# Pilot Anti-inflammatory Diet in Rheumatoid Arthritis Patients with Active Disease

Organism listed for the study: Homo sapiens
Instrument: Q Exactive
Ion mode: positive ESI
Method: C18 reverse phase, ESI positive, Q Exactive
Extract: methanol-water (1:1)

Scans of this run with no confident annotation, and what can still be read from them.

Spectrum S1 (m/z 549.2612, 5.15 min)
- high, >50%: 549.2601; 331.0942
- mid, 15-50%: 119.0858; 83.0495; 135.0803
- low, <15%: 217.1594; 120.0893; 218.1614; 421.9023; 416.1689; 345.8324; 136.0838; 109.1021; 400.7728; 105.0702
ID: Ion C34H38NaO5+, likely [M+Na]+ of C34H38O5; structure open. Another ion of the same compound would help confirm this.
Assigned peaks: 83.0495 C5H7O+ | 105.0702 C8H9+ | 109.1021 C8H13+ | 119.0858 C9H11+ | 135.0803 C9H11O+ | 217.1594 C15H21O+ | 331.0942 C19H16NaO4+ | 549.2601 C34H38NaO5+ precursor

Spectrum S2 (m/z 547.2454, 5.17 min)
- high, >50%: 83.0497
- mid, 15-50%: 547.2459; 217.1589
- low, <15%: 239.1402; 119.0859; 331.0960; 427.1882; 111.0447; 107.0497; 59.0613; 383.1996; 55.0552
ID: By mass alone: 119.0859 C9H11+, 83.0497 C5H7O+. No formula scored well. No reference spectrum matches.

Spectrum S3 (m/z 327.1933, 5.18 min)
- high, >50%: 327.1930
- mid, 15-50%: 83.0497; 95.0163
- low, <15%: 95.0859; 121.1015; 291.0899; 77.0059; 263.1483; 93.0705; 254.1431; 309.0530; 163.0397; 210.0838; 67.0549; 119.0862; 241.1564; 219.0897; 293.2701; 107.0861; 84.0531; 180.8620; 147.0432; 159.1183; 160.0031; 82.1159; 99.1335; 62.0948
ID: Tentative composition C19H28NaO3+.
Assigned peaks: 67.0549 C5H7+ | 83.0497 C5H7O+ | 93.0705 C7H9+ | 95.0859 C7H11+ | 107.0861 C8H11+ | 119.0862 C9H11+ | 121.1015 C9H13+ | 163.0397 C9H7O3+ | 241.1564 C15H22NaO+ | 327.1930 C19H28NaO3+ precursor
Structure candidates for C19H28O3 [M+Na]+, most likely first: 6beta-hydroxytestosterone, CC12CCC(=O)C=C1C(O)CC1C2CCC2(C)C(O)CCC12 (0.25) | 11beta,17beta-dihydroxyandrost-4-ene-3-one, CC12CCC(=O)C=C1CCC1C2C(O)CC2(C)C(O)CCC12 (0.07) | 19-Hydroxytestosterone, CC12CCC3C(CCC4=CC(=O)CCC43CO)C1CCC2O (0.05) | none of these (0.63)

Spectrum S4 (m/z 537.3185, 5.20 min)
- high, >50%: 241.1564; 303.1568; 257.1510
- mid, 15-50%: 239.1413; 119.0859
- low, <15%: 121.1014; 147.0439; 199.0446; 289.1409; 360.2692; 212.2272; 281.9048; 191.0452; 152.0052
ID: Tentative composition C31H46NaO6+. Another ion of the same compound would help confirm this.
Assigned peaks: 119.0859 C9H11+ | 121.1014 C9H13+ | 147.0439 C9H7O2+ | 239.1413 C15H20NaO+ | 241.1564 C15H22NaO+ | 257.1510 C15H22NaO2+ | 289.1409 C15H22NaO4+ | 303.1568 C16H24NaO4+

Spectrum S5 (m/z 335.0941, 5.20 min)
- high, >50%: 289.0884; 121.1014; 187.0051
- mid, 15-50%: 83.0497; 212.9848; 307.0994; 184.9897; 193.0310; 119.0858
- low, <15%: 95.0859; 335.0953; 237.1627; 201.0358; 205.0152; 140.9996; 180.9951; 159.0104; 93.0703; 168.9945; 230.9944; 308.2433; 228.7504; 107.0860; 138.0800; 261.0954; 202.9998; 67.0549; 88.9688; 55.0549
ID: Mass differences fit CO to 307.0994, CH2O2 to 289.0884. By mass alone: 121.1014 C9H13+, 119.0858 C9H11+, 107.0860 C8H11+, 95.0859 C7H11+, 93.0703 C7H9+, 83.0497 C5H7O+, 67.0549 C5H7+, 55.0549 C4H7+. No formula scored well. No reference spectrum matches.

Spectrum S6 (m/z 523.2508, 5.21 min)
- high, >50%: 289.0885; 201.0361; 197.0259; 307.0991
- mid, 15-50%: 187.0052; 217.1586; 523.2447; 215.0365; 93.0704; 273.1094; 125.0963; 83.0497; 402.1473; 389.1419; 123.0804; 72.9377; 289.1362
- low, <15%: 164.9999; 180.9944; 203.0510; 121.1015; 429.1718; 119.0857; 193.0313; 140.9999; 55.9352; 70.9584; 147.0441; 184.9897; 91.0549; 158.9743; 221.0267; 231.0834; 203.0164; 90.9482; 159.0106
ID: By mass alone: 125.0963 C8H13O+, 123.0804 C8H11O+, 121.1015 C9H13+, 119.0857 C9H11+, 93.0704 C7H9+, 91.0549 C7H7+, 83.0497 C5H7O+. No formula scored well. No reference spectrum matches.

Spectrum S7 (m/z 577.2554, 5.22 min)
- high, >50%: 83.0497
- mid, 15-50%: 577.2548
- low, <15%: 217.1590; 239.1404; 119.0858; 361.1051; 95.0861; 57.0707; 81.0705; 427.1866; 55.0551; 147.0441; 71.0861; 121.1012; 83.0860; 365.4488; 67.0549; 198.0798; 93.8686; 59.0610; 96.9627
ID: By mass alone: 121.1012 C9H13+, 119.0858 C9H11+, 95.0861 C7H11+, 83.0860 C6H11+, 83.0497 C5H7O+, 81.0705 C6H9+, 71.0861 C5H11+. No formula scored well. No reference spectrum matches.

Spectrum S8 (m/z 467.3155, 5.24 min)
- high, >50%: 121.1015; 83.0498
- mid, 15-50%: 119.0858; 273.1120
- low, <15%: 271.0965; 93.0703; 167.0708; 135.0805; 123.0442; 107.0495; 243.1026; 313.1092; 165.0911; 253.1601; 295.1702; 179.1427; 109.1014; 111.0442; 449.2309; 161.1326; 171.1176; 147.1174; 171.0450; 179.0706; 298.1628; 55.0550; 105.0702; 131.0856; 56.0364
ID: Tentative composition C30H43O4+.
Assigned peaks: 83.0498 C5H7O+ | 93.0703 C7H9+ | 107.0495 C7H7O+ | 109.1014 C8H13+ | 119.0858 C9H11+ | 121.1015 C9H13+ | 123.0442 C7H7O2+ | 135.0805 C9H11O+ | 165.0911 C10H13O2+ | 167.0708 C9H11O3+ | 179.1427 C12H19O+ | 243.1026 C15H15O3+ | 253.1601 C18H21O+ | 271.0965 C16H15O4+ | 273.1120 C16H17O4+ | 295.1702 C20H23O2+

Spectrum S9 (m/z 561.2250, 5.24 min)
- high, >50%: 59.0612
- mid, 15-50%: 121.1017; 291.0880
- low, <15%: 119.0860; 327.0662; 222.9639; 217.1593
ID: By mass alone: 121.1017 C9H13+, 119.0860 C9H11+. No formula scored well. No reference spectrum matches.

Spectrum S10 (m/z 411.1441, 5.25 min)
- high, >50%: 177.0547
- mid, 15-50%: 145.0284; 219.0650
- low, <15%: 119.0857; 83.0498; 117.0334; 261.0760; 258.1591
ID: Tentative composition C23H23O7+.
Assigned peaks: 83.0498 C5H7O+ | 119.0857 C9H11+ | 145.0284 C9H5O2+ | 177.0547 C10H9O3+ | 219.0650 C12H11O4+
Structure candidates for C23H22O7 [M+H]+, most likely first: COc1cc(C=CC(=O)CC(=O)C=Cc2ccc(OC(C)=O)c(OC)c2)ccc1O (0.28) | COc1cc(C=CC(=O)CC(=O)C=Cc2ccc(O)c(OCC(C)=O)c2)ccc1O (0.05) | COc1cc(C=CC(=O)C(C(C)=O)C(=O)C=Cc2ccc(O)c(OC)c2)ccc1O (0.04) | none of these (0.63)

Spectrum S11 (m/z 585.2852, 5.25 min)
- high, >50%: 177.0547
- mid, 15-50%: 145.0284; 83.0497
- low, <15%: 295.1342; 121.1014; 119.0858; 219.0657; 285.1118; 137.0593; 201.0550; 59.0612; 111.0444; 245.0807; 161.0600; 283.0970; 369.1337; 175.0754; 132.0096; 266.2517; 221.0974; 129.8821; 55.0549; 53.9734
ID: Ion C36H41O7+, likely [M+H]+ of C36H40O7; structure open. Likely class: Diarylheptanoids.
Assigned peaks: 83.0497 C5H7O+ | 111.0444 C6H7O2+ | 119.0858 C9H11+ | 121.1014 C9H13+ | 137.0593 C8H9O2+ | 145.0284 C9H5O2+ | 161.0600 C10H9O2+ | 177.0547 C10H9O3+ | 201.0550 C12H9O3+ | 219.0657 C12H11O4+ | 245.0807 C14H13O4+ | 285.1118 C17H17O4+ | 295.1342 C19H19O3+

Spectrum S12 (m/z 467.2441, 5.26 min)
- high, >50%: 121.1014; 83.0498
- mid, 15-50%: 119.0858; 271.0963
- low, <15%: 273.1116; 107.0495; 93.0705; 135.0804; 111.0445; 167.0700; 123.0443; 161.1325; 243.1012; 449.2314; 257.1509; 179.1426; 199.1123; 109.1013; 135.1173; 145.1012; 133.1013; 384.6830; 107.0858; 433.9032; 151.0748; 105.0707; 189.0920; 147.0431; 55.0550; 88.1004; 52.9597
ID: Formula candidates: C28H35O6+ 0.77. Under C28H35O6+: fragment formulas: 449.2314 C28H33O5+, 273.1116 C16H17O4+, 271.0963 C16H15O4+, 243.1012 C15H15O3+, 199.1123 C14H15O+, 179.1426 C12H19O+, 167.0700 C9H11O3+, 161.1325 C12H17+, 135.1173 C10H15+, 135.0804 C9H11O+, 123.0443 C7H7O2+, 121.1014 C9H13+, 119.0858 C9H11+, 111.0445 C6H7O2+, 109.1013 C8H13+, 107.0495 C7H7O+, 93.0705 C7H9+, 83.0498 C5H7O+. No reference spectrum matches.

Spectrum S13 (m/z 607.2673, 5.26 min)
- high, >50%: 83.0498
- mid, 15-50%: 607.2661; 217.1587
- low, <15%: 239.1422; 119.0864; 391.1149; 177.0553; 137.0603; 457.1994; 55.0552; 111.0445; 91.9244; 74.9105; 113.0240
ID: Ion C36H40NaO7+, likely [M+Na]+ of C36H40O7; structure open. Likely class: Diarylheptanoids. Another ion of the same compound would help confirm this.
Assigned peaks: 83.0498 C5H7O+ | 119.0864 C9H11+ | 137.0603 C8H9O2+ | 177.0553 C10H9O3+ | 217.1587 C15H21O+ | 391.1149 C21H20NaO6+ | 457.1994 C27H30NaO5+ | 607.2661 C36H40NaO7+ precursor

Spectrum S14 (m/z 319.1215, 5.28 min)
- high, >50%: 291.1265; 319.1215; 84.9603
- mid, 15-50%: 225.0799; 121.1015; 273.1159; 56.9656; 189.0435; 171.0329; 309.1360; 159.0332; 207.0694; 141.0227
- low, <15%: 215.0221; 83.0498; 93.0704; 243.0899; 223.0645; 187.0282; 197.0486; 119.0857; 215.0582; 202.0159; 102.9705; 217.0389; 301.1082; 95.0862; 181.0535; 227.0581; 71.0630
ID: Mass differences fit CO to 291.1265, CH2O2 to 273.1159. By mass alone: 121.1015 C9H13+, 119.0857 C9H11+, 95.0862 C7H11+, 93.0704 C7H9+, 83.0498 C5H7O+. No formula scored well. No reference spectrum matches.

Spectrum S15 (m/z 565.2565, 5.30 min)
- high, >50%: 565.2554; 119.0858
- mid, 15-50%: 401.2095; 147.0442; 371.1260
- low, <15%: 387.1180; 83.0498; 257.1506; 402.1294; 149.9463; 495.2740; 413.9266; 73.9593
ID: Likely Didemethoxybisabolocurcumin Ether, CC(C)=CC(=O)CC(C)C1CC(O)C(C)=CC1Oc1ccc(C=CC(O)=CC(=O)C=Cc2ccc(O)cc2)cc1 (C34H38O6, [M+Na]+). Likely class: Diarylheptanoids. Another ion of the same compound would help confirm this.
Assigned peaks: 83.0498 C5H7O+ | 119.0858 C9H11+ | 147.0442 C9H7O2+ coumaroyl acylium | 257.1506 C15H22NaO2+ | 371.1260 C22H20NaO4+ | 401.2095 C25H30NaO3+ | 565.2554 C34H38NaO6+ precursor
